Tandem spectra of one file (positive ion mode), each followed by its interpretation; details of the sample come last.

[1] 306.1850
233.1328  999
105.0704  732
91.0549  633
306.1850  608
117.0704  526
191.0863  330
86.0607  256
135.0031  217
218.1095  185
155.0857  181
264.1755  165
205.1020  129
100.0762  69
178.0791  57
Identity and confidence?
[M+H]+ of C21H23NO, probably CC(=O)N(C)CCC=C1c2ccccc2CCc2ccccc21. Likely class: Dibenzocycloheptenes. Eluted at 8.7 min.
Annotated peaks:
  m/z 86.0607 C4H8NO+ from *CN(C)C(C)=O
  m/z 91.0549 C7H7+ benzyl/tropylium
  m/z 100.0762 C5H10NO+ from *CCN(C)C(C)=O
  m/z 105.0704 C8H9+
  m/z 117.0704 C9H9+ (C12H15NO lost)
  m/z 155.0857 C12H11+ (C9H13NO lost)
  m/z 191.0863 C15H11+ (C6H13NO lost)
  m/z 205.1020 C16H13+ from *C=C1c2ccccc2CCc2ccccc21
  m/z 218.1095 C17H14+•
  m/z 233.1328 C18H17+ from *CCC=C1c2ccccc2CCc2ccccc21
  m/z 264.1755 C19H22N+ (C2H2O lost)
  m/z 306.1850 C21H24NO+ (precursor)
Ranked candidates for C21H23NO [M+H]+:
  CC(=O)N(C)CCC=C1c2ccccc2CCc2ccccc21 (0.73)
  other (0.27)

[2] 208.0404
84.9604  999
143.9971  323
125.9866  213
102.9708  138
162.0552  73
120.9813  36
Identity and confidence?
Probably not a sample metabolite as such: calcium adduct ion, CaC7H10N3O2+. Eluted at 6.9 min.

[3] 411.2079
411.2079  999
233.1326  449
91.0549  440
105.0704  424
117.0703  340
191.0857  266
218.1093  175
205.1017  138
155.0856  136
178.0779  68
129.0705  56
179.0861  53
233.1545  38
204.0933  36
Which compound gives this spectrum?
Small ions: 155.0856 C12H11+, 129.0705 C10H9+, 117.0703 C9H9+, 105.0704 C8H9+, 91.0549 C7H7+. Often a marker: 91.0549 (benzyl or tropylium); isomers are possible. Formula candidates: C27H27N2O2+ (score 0.40, explains 90%). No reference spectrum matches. Eluted at 7.5 min.

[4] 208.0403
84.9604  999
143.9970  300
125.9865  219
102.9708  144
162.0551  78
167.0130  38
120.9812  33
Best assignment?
Probably not a sample metabolite as such: calcium adduct ion, CaC7H10N3O2+. Eluted at 9.3 min.

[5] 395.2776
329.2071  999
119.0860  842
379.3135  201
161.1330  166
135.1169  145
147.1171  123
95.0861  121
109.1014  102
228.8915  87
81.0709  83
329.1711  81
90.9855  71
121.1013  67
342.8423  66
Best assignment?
The ion is C21H40NaO5+. This ion alone may not settle the call. Eluted at 9.5 min.
Annotated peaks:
  m/z 81.0709 C6H9+
  m/z 95.0861 C7H11+
  m/z 109.1014 C8H13+
  m/z 119.0860 C9H11+
  m/z 121.1013 C9H13+
  m/z 135.1169 C10H15+
  m/z 147.1171 C11H15+
  m/z 161.1330 C12H17+

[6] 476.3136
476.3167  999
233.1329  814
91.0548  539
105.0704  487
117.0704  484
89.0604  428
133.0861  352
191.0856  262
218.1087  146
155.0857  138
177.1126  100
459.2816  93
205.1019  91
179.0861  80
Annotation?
Small ions: 155.0857 C12H11+, 133.0861 C6H13O3+, 117.0704 C9H9+, 105.0704 C8H9+, 91.0548 C7H7+, 89.0604 C4H9O2+. Often a marker: 133.0861 (polyethylene glycol unit), 91.0548 (benzyl or tropylium), 89.0604 (polyethylene glycol unit); isomers are possible. Formula candidates: C24H47NO6P+ (score 0.33, explains 82%). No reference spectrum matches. Eluted at 7.6 min.

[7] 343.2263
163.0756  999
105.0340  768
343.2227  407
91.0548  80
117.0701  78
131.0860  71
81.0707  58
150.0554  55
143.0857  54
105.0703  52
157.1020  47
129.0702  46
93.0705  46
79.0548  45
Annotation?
Formula candidates: C22H31O3+ (score 0.86, explains 92%). Assuming C22H31O3+: fragments: 163.0756 C10H11O2+, 157.1020 C12H13+, 143.0857 C11H11+, 131.0860 C10H11+, 129.0702 C10H9+, 117.0701 C9H9+, 105.0703 C8H9+, 105.0340 C7H5O+, 93.0705 C7H9+, 91.0548 C7H7+, 81.0707 C6H9+, 79.0548 C6H7+. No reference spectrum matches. Eluted at 9.5 min.

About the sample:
Sample origin: Mus musculus
Acquired on: Q Exactive
Preparation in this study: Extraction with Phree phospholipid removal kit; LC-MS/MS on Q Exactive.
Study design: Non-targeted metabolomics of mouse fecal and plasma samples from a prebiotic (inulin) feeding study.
Run details: material: plasma; extract: Phree phospholipid removal kit; treatment: inulin prebiotic
Title: Plasma and Fecal Samples
